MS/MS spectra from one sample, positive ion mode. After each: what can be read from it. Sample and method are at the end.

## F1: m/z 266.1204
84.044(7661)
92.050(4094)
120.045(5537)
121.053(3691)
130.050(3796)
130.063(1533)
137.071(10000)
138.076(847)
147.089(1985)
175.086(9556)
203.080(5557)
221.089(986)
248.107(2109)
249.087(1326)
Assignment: Precursor loses H2O to 248.107. RT = 3.2 min

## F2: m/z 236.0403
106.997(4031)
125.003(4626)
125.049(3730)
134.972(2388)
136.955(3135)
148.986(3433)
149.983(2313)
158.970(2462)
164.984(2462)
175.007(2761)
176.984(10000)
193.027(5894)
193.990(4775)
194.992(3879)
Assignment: Precursor loses C3H6 to 193.990, C5H7NO3 to 106.997. RT = 4.1 min

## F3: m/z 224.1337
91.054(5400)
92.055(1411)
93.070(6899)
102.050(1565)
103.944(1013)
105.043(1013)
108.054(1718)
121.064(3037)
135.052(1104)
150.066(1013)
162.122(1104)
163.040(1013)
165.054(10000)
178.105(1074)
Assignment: Low-mass fragments fit 162.122 C6H16N3O2+. RT = 5.6 min

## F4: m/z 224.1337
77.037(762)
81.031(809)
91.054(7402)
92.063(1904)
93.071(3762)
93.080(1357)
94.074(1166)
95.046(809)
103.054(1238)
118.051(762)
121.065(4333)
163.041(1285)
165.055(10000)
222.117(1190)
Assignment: Unassigned. RT = 4.0 min

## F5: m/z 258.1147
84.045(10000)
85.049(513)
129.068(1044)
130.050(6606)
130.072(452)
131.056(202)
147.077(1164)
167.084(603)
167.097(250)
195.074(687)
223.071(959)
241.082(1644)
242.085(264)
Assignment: Ranked ion formulas (unconfirmed): C8H21NO6P+ (63% of fragment height). RT = 1.7 min

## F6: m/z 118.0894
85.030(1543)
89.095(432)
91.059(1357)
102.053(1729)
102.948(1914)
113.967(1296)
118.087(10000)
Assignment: Not annotated. RT = 4.1 min

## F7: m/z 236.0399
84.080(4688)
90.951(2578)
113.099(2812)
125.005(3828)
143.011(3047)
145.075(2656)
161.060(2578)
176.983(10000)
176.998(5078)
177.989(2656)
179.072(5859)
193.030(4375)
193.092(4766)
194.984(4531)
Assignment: Precursor loses HNCO to 193.030. Low-mass fragments fit 84.080 C5H10N+. RT = 5.0 min

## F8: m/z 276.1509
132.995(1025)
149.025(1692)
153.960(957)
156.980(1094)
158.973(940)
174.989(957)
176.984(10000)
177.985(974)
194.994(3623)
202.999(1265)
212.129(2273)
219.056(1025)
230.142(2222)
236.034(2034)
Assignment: Precursor loses CH2O2 to 230.142. RT = 3.4 min

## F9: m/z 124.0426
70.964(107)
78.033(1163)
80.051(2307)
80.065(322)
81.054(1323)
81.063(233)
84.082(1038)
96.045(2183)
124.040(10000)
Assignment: Ion C6H6NO2+, likely [M+H]+ of C6H5NO2; structure open. RT = 1.2 min.
Fragment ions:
- m/z 78.033 C5H4N+ (CH2O2 lost)
- m/z 80.051 C5H6N+ (CO2 lost)
- m/z 96.045 C5H6NO+ (CO lost)
- m/z 124.040 C6H6NO2+ precursor
Chance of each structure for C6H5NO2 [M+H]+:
- nicotinic acid, O=C(O)c1cccnc1: 0.28
- Picolinic acid, O=C(O)c1ccccn1: 0.07
- Isonicotinic acid, O=C(O)c1ccncc1: 0.04
- other: 0.61

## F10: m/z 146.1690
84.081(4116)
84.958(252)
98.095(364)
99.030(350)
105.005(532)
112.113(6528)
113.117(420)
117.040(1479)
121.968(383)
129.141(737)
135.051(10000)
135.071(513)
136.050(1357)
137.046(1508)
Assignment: Ion C7H20N3+, likely [M+H]+ of C7H19N3; structure open. Much of the strong signal is not assigned to this ion. RT = 0.6 min

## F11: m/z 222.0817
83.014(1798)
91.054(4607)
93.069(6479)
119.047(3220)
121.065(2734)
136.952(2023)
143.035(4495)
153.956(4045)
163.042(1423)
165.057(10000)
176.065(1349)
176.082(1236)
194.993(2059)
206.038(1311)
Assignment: Ranked ion formulas (unconfirmed): C8H16NO4S+ (57% of fragment height). RT = 2.8 min

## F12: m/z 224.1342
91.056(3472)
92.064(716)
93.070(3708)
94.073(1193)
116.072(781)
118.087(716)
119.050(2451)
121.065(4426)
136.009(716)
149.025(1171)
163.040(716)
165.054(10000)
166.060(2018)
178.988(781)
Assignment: Low-mass fragments fit 118.087 C5H12NO2+. RT = 4.7 min

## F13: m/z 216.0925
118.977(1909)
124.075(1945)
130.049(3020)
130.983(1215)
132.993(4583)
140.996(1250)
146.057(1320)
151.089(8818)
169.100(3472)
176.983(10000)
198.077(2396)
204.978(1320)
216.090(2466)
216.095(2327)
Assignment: Unknown. RT = 1.5 min

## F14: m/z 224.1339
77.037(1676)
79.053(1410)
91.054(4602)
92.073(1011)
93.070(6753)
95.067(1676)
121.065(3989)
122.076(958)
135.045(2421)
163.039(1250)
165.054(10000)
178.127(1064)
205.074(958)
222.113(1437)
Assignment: Precursor loses CH2O2 to 178.127. Low-mass fragments fit 92.073 C3H10NO2+. RT = 5.3 min

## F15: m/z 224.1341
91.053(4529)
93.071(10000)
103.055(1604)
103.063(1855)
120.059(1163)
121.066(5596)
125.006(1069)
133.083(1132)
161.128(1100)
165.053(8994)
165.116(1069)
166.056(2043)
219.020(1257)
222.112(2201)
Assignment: Unknown. RT = 5.4 min

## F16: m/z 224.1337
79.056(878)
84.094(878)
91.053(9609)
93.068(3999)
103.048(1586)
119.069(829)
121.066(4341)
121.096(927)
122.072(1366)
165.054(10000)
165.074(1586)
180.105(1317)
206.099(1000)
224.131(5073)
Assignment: Low-mass fragments fit 121.096 C4H13N2O2+. RT = 5.4 min

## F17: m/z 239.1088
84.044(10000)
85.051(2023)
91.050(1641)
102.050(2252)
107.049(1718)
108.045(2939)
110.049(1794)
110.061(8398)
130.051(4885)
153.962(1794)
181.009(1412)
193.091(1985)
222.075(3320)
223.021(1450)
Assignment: Ranked ion formulas (unconfirmed): C8H19N2O4S+ (63% of fragment height). RT = 2.9 min

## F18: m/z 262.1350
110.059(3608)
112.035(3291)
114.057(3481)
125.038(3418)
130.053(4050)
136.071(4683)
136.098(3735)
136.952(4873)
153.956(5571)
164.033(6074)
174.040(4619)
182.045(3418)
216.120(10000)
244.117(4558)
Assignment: Low-mass fragments fit 114.057 C5H8NO2+. RT = 1.4 min

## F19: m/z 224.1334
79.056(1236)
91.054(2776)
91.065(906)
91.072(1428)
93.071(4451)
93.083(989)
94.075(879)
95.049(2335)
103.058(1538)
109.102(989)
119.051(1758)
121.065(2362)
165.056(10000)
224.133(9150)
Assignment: Ranked ion formulas (unconfirmed): C9H22NO3S+ (73% of fragment height). If C9H22NO3S+: fragment formulas: 165.056 C6H13O3S+, 121.065 C8H9O+, 109.102 C8H13+, 103.058 C5H11S+, 95.049 C6H7O+, 93.071 C7H9+, 91.054 C7H7+, 79.056 C6H7+. Precursor loses C3H9N to 165.056. RT = 3.7 min

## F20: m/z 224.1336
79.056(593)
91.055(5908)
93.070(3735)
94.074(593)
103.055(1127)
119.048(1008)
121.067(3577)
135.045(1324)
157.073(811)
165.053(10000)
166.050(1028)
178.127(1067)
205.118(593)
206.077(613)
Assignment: Precursor loses CH2O2 to 178.127. RT = 4.1 min

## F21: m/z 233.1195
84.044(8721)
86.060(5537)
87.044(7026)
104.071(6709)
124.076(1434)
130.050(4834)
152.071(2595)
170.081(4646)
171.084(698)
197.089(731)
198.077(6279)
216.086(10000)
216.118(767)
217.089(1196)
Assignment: Low-mass fragments fit 87.044 C4H7O2+. RT = 1.5 min

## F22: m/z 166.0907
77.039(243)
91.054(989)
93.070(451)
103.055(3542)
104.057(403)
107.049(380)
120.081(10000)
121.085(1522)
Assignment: Best ion formula, uncertain: C6H16NO2S+. Another ion of the same compound would help confirm this. RT = 4.9 min

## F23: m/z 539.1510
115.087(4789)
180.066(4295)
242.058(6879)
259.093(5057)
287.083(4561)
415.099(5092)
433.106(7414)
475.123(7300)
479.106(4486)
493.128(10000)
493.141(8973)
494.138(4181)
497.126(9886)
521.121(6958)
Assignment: Precursor loses CH2O2 to 493.141. Low-mass fragments fit 115.087 C5H11N2O+. RT = 5.4 min

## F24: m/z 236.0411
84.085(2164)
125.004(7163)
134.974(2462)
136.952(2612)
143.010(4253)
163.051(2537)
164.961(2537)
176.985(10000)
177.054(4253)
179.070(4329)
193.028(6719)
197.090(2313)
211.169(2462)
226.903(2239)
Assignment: Not annotated. RT = 5.5 min

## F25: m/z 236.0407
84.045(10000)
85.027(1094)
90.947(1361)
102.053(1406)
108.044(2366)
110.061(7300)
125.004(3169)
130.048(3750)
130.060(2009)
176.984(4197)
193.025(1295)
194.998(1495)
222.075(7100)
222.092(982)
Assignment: Low-mass fragments fit 102.053 C4H8NO2+. RT = 2.8 min

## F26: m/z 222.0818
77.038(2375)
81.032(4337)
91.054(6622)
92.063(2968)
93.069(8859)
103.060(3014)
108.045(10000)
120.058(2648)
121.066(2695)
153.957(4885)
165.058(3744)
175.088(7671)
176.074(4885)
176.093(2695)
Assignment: Precursor loses CH2O2 to 176.074. RT = 2.7 min

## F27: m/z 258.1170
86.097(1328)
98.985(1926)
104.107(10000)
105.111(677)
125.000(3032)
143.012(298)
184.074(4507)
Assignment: Low-mass fragments fit 104.107 C5H14NO+, 86.097 C5H12N+. RT = 0.7 min

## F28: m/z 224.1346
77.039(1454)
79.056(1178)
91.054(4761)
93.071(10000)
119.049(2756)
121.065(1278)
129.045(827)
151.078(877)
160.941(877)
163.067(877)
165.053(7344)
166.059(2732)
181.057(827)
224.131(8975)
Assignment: No confident match or formula. RT = 4.5 min

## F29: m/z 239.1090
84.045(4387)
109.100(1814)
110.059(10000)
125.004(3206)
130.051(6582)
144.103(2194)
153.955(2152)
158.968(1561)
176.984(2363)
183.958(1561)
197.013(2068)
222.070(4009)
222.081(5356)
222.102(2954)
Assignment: Ranked ion formulas (unconfirmed): C8H19N2O4S+ (65% of fragment height). Precursor loses NH3 to 222.081. RT = 2.9 min
